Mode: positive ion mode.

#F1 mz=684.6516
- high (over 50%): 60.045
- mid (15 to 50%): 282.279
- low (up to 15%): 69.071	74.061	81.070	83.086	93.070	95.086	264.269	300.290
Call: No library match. Formula: undetermined. Fragments with one fitting formula: 95.086 C7H11+, 93.070 C7H9+, 83.086 C6H11+, 81.070 C6H9+. Retention 8.0 min.

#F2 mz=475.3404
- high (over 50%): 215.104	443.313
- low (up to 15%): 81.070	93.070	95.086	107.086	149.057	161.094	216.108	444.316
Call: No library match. Formula: undetermined. Fragments with one fitting formula: 107.086 C8H11+, 95.086 C7H11+, 93.070 C7H9+, 81.070 C6H9+. Retention 8.1 min.

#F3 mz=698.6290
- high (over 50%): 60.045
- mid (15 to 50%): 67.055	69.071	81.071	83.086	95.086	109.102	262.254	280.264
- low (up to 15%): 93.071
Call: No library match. Formula: undetermined. Fragments with one fitting formula: 109.102 C8H13+, 95.086 C7H11+, 93.071 C7H9+. Retention 8.1 min.

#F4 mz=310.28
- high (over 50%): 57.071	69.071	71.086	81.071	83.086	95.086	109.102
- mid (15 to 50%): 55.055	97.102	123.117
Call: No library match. Formula: undetermined. Fragments with one fitting formula: 109.102 C8H13+, 97.102 C7H13+, 95.086 C7H11+. Retention 8.1 min.

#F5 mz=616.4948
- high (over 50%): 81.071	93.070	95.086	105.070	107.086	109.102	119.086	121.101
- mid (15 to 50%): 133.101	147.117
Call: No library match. Formula: undetermined. Fragments with one fitting formula: 119.086 C9H11+, 109.102 C8H13+, 107.086 C8H11+, 105.070 C8H9+, 95.086 C7H11+, 93.070 C7H9+, 81.071 C6H9+. Retention 8.1 min.

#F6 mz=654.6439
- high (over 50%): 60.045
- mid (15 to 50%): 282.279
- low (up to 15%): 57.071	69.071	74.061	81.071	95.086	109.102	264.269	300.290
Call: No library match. Formula: undetermined. Fragments with one fitting formula: 109.102 C8H13+, 95.086 C7H11+, 81.071 C6H9+. Retention 8.1 min.

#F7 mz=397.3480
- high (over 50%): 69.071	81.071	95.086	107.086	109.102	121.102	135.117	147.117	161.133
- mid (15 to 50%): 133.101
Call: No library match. Formula: undetermined. Fragments with one fitting formula: 161.133 C12H17+, 109.102 C8H13+, 107.086 C8H11+, 95.086 C7H11+. Retention 8.1 min.

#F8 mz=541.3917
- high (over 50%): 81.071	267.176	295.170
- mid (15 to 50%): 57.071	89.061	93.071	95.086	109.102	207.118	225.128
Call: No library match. Formula: undetermined. Fragments with one fitting formula: 109.102 C8H13+. Retention 8.1 min.

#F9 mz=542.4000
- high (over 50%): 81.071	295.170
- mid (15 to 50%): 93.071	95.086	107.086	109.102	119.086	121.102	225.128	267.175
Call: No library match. Formula: undetermined. Fragments with one fitting formula: 109.102 C8H13+, 107.086 C8H11+. Retention 8.1 min.

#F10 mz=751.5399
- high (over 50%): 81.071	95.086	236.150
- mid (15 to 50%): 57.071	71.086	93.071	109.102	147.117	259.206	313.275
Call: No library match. Formula: undetermined. Retention 8.2 min.

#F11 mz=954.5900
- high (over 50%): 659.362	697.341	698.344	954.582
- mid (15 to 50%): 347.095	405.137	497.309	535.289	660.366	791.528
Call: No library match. Formula: undetermined. Retention 8.2 min.

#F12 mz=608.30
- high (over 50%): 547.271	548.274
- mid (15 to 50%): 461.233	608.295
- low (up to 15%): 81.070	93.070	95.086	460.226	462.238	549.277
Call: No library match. Formula: undetermined. Fragments with one fitting formula: 95.086 C7H11+, 93.070 C7H9+, 81.070 C6H9+. Retention 8.2 min.

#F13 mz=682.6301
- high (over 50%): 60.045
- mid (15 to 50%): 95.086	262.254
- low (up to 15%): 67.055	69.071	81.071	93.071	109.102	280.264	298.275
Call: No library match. Formula: undetermined. Fragments with one fitting formula: 109.102 C8H13+. Retention 8.2 min.

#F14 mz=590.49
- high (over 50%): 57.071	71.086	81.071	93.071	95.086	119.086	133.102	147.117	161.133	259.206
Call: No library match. Formula: undetermined. Fragments with one fitting formula: 161.133 C12H17+, 119.086 C9H11+. Retention 8.2 min.

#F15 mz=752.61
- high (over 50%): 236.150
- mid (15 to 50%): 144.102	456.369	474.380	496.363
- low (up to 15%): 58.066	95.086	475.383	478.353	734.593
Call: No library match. Formula: undetermined. Fragments with one fitting formula: 144.102 C7H14NO2+, 95.086 C7H11+. Retention 8.2 min.

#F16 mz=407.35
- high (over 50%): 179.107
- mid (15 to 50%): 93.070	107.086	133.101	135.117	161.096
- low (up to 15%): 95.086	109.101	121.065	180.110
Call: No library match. Formula: undetermined. Fragments with one fitting formula: 161.096 C11H13O+, 121.065 C8H9O+, 109.101 C8H13+, 107.086 C8H11+, 95.086 C7H11+, 93.070 C7H9+. Retention 8.2 min.

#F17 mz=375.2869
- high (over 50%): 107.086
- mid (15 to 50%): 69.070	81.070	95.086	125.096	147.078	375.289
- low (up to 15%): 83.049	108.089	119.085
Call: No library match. Formula: undetermined. Fragments with one fitting formula: 125.096 C8H13O+, 119.085 C9H11+, 107.086 C8H11+, 95.086 C7H11+, 83.049 C5H7O+, 81.070 C6H9+, 69.070 C5H9+. Retention 8.2 min.

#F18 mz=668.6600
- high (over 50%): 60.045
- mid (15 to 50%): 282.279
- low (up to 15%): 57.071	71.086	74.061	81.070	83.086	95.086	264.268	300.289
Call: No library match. Formula: undetermined. Fragments with one fitting formula: 95.086 C7H11+, 83.086 C6H11+, 81.070 C6H9+, 74.061 C3H8NO+, 71.086 C5H11+. Retention 8.2 min.

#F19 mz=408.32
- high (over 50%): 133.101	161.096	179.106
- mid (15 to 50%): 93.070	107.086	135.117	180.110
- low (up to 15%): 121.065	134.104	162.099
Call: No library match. Formula: undetermined. Fragments with one fitting formula: 161.096 C11H13O+, 121.065 C8H9O+, 107.086 C8H11+, 93.070 C7H9+. Retention 8.2 min.

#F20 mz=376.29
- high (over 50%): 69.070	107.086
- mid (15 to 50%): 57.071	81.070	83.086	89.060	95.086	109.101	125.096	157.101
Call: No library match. Formula: undetermined. Fragments with one fitting formula: 157.101 C12H13+, 125.096 C8H13O+, 109.101 C8H13+, 107.086 C8H11+, 95.086 C7H11+, 89.060 C4H9O2+, 83.086 C6H11+, 81.070 C6H9+, 69.070 C5H9+. Retention 8.2 min.

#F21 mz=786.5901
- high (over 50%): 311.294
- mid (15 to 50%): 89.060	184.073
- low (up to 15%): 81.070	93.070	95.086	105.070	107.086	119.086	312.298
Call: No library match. Formula: undetermined. Fragments with one fitting formula: 119.086 C9H11+, 107.086 C8H11+, 105.070 C8H9+, 95.086 C7H11+, 93.070 C7H9+, 89.060 C4H9O2+, 81.070 C6H9+. Retention 8.3 min.

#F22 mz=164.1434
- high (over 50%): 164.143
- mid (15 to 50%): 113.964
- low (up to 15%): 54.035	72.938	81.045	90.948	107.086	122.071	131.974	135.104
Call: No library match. Formula: undetermined. Fragments with one fitting formula: 107.086 C8H11+. Retention 8.3 min.

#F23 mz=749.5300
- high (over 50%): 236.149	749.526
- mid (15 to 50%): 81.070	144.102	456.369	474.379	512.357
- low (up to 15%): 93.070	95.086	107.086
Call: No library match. Formula: undetermined. Fragments with one fitting formula: 144.102 C7H14NO2+, 107.086 C8H11+, 95.086 C7H11+, 93.070 C7H9+, 81.070 C6H9+. Retention 8.3 min.

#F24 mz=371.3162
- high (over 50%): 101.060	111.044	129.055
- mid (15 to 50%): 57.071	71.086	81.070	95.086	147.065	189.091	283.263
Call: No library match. Formula: undetermined. Fragments with one fitting formula: 129.055 C6H9O3+, 111.044 C6H7O2+, 101.060 C5H9O2+, 95.086 C7H11+, 81.070 C6H9+, 71.086 C5H11+. Retention 8.3 min.

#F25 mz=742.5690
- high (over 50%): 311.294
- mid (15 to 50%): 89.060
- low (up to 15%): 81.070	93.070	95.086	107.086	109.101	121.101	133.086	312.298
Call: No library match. Formula: undetermined. Fragments with one fitting formula: 95.086 C7H11+, 89.060 C4H9O2+, 81.070 C6H9+. Retention 8.3 min.

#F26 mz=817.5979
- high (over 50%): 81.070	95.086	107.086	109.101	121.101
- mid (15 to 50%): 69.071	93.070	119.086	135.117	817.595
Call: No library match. Formula: undetermined. Fragments with one fitting formula: 119.086 C9H11+, 109.101 C8H13+, 107.086 C8H11+, 95.086 C7H11+, 93.070 C7H9+, 81.070 C6H9+, 69.071 C5H9+. Retention 8.3 min.

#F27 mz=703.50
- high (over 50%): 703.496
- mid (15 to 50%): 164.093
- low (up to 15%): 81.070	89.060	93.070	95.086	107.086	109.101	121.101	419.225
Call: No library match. Formula: undetermined. Fragments with one fitting formula: 164.093 C7H10N5+, 95.086 C7H11+, 93.070 C7H9+, 81.070 C6H9+. Retention 8.3 min.

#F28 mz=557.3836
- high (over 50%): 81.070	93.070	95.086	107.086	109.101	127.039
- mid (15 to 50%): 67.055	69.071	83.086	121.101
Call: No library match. Formula: undetermined. Fragments with one fitting formula: 127.039 C6H7O3+, 109.101 C8H13+, 107.086 C8H11+, 95.086 C7H11+, 93.070 C7H9+, 83.086 C6H11+, 81.070 C6H9+, 69.071 C5H9+, 67.055 C5H7+. Retention 8.3 min.

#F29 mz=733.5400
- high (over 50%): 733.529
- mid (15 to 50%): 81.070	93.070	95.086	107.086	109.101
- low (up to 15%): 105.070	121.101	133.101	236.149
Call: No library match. Formula: undetermined. Fragments with one fitting formula: 109.101 C8H13+, 107.086 C8H11+, 105.070 C8H9+, 95.086 C7H11+, 93.070 C7H9+, 81.070 C6H9+. Retention 8.3 min.

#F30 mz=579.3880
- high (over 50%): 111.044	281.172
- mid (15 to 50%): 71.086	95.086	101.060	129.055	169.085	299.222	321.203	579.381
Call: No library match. Formula: undetermined. Fragments with one fitting formula: 129.055 C6H9O3+, 111.044 C6H7O2+, 101.060 C5H9O2+, 95.086 C7H11+, 71.086 C5H11+. Retention 8.3 min.

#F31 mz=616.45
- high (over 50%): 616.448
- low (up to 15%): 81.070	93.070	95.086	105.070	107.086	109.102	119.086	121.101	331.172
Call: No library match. Formula: undetermined. Fragments with one fitting formula: 119.086 C9H11+, 109.102 C8H13+, 107.086 C8H11+, 105.070 C8H9+, 95.086 C7H11+, 93.070 C7H9+, 81.070 C6H9+. Retention 8.3 min.

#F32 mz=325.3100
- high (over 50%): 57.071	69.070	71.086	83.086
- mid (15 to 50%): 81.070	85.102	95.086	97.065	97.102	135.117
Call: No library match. Formula: undetermined. Fragments with one fitting formula: 97.102 C7H13+, 97.065 C6H9O+, 95.086 C7H11+, 85.102 C6H13+, 83.086 C6H11+, 81.070 C6H9+, 71.086 C5H11+, 69.070 C5H9+. Retention 8.3 min.

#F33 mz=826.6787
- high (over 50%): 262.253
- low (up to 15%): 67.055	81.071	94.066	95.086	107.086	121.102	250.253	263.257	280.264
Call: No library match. Formula: undetermined. Fragments with one fitting formula: 107.086 C8H11+, 95.086 C7H11+, 94.066 C6H8N+. Retention 8.4 min.

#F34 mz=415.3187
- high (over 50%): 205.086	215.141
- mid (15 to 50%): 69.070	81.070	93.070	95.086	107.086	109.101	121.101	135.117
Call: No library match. Formula: undetermined. Fragments with one fitting formula: 109.101 C8H13+, 107.086 C8H11+, 95.086 C7H11+, 93.070 C7H9+, 81.070 C6H9+, 69.070 C5H9+. Retention 8.4 min.

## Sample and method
Organism: Euphorbiaceae
Instrument: Q-Exactive Plus
Preparation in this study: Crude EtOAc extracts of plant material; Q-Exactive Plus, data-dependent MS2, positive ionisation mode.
Material: plant crude extract
Extract: ethyl acetate
Method: Q-Exactive Plus, ddMS2, positive mode
Setting: New Caledonia
Title: New Caledonian Euphorbiaceae part1
MassIVE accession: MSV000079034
